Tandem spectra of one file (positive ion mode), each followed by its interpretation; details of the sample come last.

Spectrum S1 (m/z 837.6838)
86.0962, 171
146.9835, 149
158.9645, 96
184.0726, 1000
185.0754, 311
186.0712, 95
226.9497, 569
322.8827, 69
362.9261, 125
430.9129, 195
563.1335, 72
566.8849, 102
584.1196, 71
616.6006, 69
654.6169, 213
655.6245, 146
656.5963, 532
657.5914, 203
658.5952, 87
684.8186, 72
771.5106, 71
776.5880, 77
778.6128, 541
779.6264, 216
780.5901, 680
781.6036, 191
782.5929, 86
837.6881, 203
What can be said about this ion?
Tentatively the lipid SM 44:4;O2 (C49H93N2O6P, [M+H]+). tR 6.6 min.

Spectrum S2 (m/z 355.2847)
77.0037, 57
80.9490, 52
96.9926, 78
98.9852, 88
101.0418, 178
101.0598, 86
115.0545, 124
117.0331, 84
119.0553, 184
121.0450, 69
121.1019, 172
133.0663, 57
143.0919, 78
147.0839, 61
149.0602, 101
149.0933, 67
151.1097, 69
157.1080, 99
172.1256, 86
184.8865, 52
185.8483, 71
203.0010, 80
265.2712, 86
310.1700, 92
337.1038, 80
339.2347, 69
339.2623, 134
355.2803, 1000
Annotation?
Ion formula probably C21H39O4+. This scan alone may not settle the call. tR 6.7 min.

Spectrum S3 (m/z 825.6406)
83.0856, 62 = C6H11+
86.0952, 48 = C5H12N+
90.9772, 55
124.9991, 77
158.9639, 150
184.0731, 1000
226.9500, 158
280.9308, 45
322.9722, 52
352.3021, 61
352.9037, 65
463.8355, 49
467.1976, 45
497.1136, 48
608.7903, 53
630.6140, 63
632.8716, 52
640.5981, 82
641.6064, 74
642.5712, 122
643.5742, 76
764.6015, 126
765.5888, 55 = C42H83N2NaO6P+
766.5844, 123
767.5739, 241
768.5464, 51
823.6481, 55
825.6409, 157 = C45H91N2NaO7P+ (precursor)
What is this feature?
Ion formula probably C45H91N2NaO7P+. This scan alone may not settle the call. (p = 0.62). tR 6.5 min.

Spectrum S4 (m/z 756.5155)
138.0458, 78
184.0720, 1000 = C5H15NO4P+
219.1831, 87
226.9539, 172
265.2683, 72
280.9150, 70
285.0005, 70
293.3128, 72
308.2915, 72
323.0808, 70 = C19H16O3P+
352.9128, 97
394.9016, 87
417.8164, 72
419.1855, 165
419.2155, 78 = C20H36O7P+
420.1834, 159
420.8813, 93
481.2696, 91 = C26H42O6P+
487.2294, 74
529.1323, 72
538.3878, 91
570.5134, 93
570.5485, 72
584.0090, 72
619.6019, 74
638.6164, 76
678.3040, 93
753.5971, 74
What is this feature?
Tentatively the lipid PS O-35:4 (C41H74NO9P, [M+H]+). (p = 0.65). tR 6.5 min.

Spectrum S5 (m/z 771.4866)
91.9825, 144
105.1086, 125
146.9811, 112
158.9637, 180
184.0724, 1000 = C5H15NO4P+
192.9192, 93
200.9534, 298
226.9489, 636
228.9694, 140
294.9319, 146
336.9290, 99
339.2682, 106 = C24H35O+
362.8576, 114
368.8758, 91
428.8337, 173
429.2096, 123
430.8434, 112
437.1944, 87
438.2208, 93 = C19H37NO8P+
483.3785, 106
565.5554, 159
633.5820, 97
682.9963, 127
710.5064, 112
711.5266, 99
769.5193, 89
769.5749, 116
771.4913, 459 = C40H72N2O10P+ (precursor)
What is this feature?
Tentatively the lipid PS 34:5 (C40H68NO10P, [M+NH4]+). This scan alone may not settle the call. (p = 0.69). tR 6.6 min.

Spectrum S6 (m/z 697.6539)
80.9433, 35
149.0126, 37
158.9621, 88
185.8836, 37
216.9292, 41
218.9201, 40
226.9497, 125
234.9033, 52
249.1103, 36
250.2693, 76
292.8761, 41
317.2135, 59
358.1845, 53
360.2544, 41
360.3221, 1000 = C22H43NNaO+
361.3245, 208
367.1999, 56
380.7892, 36
464.7939, 35
499.1698, 36
567.3013, 49
576.9470, 51
582.3411, 49
584.1154, 41
600.1693, 40
660.0217, 48
694.6151, 78
695.4211, 42
Annotation?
Ion formula probably C44H86N2NaO2+. This scan alone may not settle the call. (p = 0.72). tR 6.4 min.

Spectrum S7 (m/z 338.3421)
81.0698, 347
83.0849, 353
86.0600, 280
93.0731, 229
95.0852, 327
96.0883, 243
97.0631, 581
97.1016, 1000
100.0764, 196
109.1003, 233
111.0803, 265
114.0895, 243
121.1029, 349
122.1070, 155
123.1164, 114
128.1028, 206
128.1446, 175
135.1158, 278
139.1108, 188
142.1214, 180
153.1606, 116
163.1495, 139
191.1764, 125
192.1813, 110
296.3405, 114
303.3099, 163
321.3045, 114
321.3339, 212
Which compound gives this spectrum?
Tentatively the lipid FA 22:1 amide (C22H43NO, [M+H]+). tR 6.3 min.

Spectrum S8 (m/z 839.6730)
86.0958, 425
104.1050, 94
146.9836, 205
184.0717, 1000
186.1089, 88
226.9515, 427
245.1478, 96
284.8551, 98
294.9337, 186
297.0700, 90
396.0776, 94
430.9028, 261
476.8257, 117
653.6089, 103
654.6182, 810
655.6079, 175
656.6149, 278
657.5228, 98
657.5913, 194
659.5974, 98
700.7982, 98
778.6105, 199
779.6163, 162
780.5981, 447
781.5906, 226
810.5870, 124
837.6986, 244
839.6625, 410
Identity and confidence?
Neutral losses: C3H9N to 780.5981. By mass alone: 86.0958 C5H12N+. tR 6.5 min.

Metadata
Organism or sample type: Cutibacterium acnes
Instrument: maXis
Run details: method: polar C18 reverse phase, positive ESI, maXis Q-ToF; strain: Propionibacterium acnes HL053PA2; time: 72 h anaerobic incubation; extract: methanol; medium: fecal culture medium with bile salts; material: bacterial culture
Title: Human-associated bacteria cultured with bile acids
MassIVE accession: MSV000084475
